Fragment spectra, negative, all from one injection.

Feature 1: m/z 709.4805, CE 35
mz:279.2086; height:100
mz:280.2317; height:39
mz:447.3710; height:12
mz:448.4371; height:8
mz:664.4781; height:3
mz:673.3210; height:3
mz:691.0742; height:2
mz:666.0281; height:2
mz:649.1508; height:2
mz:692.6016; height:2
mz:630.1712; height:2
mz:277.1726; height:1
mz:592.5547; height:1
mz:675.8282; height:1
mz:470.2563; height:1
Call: C40H70O8P-; most likely C40H71O8P as [M-H]-. No structure assigned. Class: Glycerophospholipids. This scan alone may not settle the call. It comes off at 5493 s.
Peaks:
  m/z 279.2086 C14H32O3P-

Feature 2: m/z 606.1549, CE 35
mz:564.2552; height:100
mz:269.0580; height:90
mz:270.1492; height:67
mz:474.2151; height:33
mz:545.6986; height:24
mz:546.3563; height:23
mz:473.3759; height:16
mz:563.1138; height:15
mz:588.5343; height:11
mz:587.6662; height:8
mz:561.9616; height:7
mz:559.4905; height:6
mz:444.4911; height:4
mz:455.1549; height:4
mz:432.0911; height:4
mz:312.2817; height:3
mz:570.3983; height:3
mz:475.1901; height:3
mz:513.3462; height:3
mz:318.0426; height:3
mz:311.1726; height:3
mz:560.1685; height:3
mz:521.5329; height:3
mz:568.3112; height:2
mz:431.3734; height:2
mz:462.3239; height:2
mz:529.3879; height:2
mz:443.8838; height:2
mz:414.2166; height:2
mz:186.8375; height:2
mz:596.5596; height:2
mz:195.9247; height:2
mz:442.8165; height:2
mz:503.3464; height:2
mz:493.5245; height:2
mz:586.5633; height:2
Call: Ion formula probably C28H29O15-. What was isolated is the M+1 isotope of that ion. It comes off at 5508 s.

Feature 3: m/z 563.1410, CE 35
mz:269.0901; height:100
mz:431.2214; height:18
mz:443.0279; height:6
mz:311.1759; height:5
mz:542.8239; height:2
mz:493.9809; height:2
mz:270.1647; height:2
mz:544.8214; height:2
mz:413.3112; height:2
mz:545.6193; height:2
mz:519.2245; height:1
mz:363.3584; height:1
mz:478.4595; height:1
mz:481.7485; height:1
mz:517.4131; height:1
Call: The ion is C26H27O14-. This scan alone may not settle the call. It comes off at 5509 s.

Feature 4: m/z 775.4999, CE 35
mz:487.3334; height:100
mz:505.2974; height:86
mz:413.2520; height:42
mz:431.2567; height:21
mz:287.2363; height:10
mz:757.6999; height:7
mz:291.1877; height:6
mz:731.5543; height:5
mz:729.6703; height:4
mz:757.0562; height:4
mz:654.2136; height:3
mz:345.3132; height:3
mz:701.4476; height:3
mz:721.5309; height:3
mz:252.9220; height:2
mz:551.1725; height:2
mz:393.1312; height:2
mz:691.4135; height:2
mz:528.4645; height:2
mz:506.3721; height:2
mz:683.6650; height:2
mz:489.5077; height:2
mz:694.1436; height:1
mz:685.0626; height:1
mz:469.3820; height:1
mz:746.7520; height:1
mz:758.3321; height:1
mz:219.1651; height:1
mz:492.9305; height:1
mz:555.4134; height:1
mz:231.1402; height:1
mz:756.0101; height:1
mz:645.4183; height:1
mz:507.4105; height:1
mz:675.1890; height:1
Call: Ion formula probably C44H71O11-. This scan alone may not settle the call. It comes off at 5563 s.

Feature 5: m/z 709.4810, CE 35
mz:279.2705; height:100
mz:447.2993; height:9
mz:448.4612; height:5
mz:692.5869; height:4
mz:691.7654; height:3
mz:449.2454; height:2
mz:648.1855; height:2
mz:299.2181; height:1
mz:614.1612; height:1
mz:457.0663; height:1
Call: Likely CCCCCC=CCC=CCCCCCCCC(=O)OCC(COP(=O)(O)OC)OC(=O)CCCCCCCC=CCC=CCCCCC or a close isomer (C40H71O8P, [M-H]-). Class: Glycerophospholipids. This scan alone may not settle the call. It comes off at 5568 s.
Peaks:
  m/z 279.2705 C19H35O-

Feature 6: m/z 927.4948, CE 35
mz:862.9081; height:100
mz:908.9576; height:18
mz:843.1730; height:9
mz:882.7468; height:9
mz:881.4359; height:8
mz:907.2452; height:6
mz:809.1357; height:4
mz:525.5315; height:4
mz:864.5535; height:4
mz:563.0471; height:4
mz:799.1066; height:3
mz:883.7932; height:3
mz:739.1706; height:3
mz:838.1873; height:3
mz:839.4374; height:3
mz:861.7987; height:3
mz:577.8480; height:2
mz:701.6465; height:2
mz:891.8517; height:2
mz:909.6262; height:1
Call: Ion formula probably C47H75O18-. Some main peaks are unassigned, so the spectrum may be mixed. It comes off at 5589 s.

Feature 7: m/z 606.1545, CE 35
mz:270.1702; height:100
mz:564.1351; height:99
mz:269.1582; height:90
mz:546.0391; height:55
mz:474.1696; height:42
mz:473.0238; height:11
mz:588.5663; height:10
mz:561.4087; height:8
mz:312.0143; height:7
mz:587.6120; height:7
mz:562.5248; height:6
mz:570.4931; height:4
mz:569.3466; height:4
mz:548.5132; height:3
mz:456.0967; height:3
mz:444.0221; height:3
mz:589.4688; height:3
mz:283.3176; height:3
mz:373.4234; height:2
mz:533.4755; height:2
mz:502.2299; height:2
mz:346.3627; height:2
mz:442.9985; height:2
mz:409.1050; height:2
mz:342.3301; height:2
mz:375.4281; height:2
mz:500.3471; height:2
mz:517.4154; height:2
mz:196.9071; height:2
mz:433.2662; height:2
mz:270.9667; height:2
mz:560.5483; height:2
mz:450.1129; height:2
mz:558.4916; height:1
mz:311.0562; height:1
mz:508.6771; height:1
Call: Ion formula probably C28H29O15-. What was isolated is the M+1 isotope of that ion. It comes off at 5590 s.

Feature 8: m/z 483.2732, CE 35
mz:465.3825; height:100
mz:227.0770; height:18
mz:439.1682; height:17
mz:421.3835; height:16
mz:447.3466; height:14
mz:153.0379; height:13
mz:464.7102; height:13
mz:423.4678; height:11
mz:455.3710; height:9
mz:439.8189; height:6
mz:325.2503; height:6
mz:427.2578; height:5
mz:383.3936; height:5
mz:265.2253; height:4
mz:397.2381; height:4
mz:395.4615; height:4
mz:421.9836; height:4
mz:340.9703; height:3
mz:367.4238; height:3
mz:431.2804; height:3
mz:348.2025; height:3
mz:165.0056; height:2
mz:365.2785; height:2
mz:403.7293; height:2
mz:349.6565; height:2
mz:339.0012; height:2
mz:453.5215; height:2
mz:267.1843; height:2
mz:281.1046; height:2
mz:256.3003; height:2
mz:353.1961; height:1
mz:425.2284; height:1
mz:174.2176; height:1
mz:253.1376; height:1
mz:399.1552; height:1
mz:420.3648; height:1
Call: Ion formula probably C22H44O9P-. This scan alone may not settle the call. Some main peaks are unassigned, so the spectrum may be mixed. It comes off at 5591 s.

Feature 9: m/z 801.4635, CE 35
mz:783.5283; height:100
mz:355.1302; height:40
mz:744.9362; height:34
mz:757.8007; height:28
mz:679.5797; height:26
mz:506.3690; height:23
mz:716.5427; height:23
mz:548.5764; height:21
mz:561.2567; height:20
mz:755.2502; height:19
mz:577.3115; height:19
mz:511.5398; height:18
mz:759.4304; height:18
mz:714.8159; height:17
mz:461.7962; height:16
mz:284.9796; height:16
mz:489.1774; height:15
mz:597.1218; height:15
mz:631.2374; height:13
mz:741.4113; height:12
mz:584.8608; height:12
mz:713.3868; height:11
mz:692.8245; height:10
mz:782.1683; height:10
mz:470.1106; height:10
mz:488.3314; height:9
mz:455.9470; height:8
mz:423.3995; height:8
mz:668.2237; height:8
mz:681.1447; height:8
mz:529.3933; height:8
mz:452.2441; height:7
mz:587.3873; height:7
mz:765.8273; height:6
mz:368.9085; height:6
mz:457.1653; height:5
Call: Ion formula probably C41H69O15-. This scan alone may not settle the call. Some main peaks are unassigned, so the spectrum may be mixed. It comes off at 5596 s.

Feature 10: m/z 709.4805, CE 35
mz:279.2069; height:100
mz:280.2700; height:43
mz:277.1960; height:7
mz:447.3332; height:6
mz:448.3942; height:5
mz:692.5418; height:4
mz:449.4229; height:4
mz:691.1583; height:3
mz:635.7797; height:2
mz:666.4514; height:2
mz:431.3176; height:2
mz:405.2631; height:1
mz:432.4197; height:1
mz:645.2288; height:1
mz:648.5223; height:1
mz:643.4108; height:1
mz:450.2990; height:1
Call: Ion formula probably C40H70O8P-. This scan alone may not settle the call. It comes off at 5605 s.

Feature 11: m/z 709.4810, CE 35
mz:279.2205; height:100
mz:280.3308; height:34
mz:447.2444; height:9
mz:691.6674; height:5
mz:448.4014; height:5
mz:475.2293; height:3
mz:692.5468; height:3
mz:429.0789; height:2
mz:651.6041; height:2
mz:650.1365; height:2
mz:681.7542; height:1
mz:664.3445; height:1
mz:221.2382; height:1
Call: Ion formula probably C40H70O8P-. This scan alone may not settle the call. It comes off at 5641 s.

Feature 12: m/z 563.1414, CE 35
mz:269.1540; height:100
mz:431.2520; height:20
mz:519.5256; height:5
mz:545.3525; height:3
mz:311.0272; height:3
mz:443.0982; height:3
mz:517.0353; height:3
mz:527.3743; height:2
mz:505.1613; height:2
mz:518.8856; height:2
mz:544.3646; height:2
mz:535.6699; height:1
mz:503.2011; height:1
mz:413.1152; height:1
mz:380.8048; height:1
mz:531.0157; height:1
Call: [M-H]- of C26H28O14; a weak lead is lucidin 3-O-beta-primveroside, O=C1c2ccccc2C(=O)c2c1cc(OC1OC(COC3OCC(O)C(O)C3O)C(O)C(O)C1O)c(CO)c2O or something close to it. This scan alone may not settle the call. It comes off at 5647 s.
Chance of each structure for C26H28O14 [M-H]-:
  0.08 Apiin, O=c1cc(-c2ccc(O)cc2)oc2cc(OC3OC(CO)C(O)C(O)C3OC3OCC(O)(CO)C3O)cc(O)c12
  0.03 lucidin 3-O-beta-primveroside, O=C1c2ccccc2C(=O)c2c1cc(OC1OC(COC3OCC(O)C(O)C3O)C(O)C(O)C1O)c(CO)c2O
  0.03 O=c1cc(OC2OC(CO)C(O)C(O)C2OC2OCC(O)(CO)C2O)cc2oc(-c3ccc(O)cc3)cc(O)c1-2
  0.03 Ambocin, O=c1c(-c2ccc(O)cc2)coc2cc(OC3OC(COC4OCC(O)(CO)C4O)C(O)C(O)C3O)cc(O)c12
  0.83 not listed
Peaks:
  m/z 269.1540 C18H21O2-

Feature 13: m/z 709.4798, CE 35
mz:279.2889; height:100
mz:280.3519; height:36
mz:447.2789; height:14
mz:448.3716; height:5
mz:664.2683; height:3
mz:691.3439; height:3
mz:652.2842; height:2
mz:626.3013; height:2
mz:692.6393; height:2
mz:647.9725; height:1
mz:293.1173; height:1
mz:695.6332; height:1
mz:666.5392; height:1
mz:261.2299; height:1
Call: Ion formula probably C40H70O8P-. This scan alone may not settle the call. Some main peaks are unassigned, so the spectrum may be mixed. It comes off at 5676 s.

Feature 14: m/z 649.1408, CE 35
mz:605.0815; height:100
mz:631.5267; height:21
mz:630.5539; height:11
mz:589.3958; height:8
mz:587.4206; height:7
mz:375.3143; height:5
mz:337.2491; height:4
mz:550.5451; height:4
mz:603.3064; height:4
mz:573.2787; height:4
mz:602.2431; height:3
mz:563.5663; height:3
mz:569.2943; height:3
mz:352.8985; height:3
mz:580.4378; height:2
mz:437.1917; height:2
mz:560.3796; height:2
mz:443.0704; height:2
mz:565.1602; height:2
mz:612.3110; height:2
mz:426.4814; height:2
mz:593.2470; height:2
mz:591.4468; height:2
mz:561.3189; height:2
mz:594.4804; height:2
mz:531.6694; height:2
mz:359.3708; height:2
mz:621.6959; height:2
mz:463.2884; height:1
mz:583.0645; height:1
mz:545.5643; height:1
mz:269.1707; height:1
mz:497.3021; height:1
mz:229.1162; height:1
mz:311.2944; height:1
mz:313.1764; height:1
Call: Ion formula probably C29H29O17-. It comes off at 5685 s.

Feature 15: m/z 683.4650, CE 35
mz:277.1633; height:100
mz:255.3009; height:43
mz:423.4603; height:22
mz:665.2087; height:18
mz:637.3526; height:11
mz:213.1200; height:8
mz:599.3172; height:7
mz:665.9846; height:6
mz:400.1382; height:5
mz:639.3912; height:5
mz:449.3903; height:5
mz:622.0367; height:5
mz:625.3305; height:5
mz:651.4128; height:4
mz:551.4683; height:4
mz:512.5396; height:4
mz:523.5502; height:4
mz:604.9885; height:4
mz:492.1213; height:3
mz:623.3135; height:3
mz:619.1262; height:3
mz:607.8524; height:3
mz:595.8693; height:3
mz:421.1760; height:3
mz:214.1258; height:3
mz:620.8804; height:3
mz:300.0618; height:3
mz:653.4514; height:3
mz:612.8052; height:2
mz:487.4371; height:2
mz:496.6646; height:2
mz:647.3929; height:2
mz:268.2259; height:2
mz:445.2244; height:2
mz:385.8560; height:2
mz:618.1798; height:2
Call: Ion formula probably C38H68O8P-. This scan alone may not settle the call. It comes off at 5686 s.

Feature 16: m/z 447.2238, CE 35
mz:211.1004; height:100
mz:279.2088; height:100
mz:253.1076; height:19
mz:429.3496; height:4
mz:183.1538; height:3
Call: Candidate ion formulas, none certain: C22H31N4O6- (score 0.09, explains 87%). It comes off at 5691 s.

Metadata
Listed for the study as a whole: Petroselinum crispum, blank sample
MS platform: LTQ-FT (Thermo Fisher Scientific)
Sample metadata: cultivar: Paramount; treatment: greenhouse grown, 15N labeled; tissue: shoot; organism: Petroselinum crispum
Study: LC-MS analysis of parsley
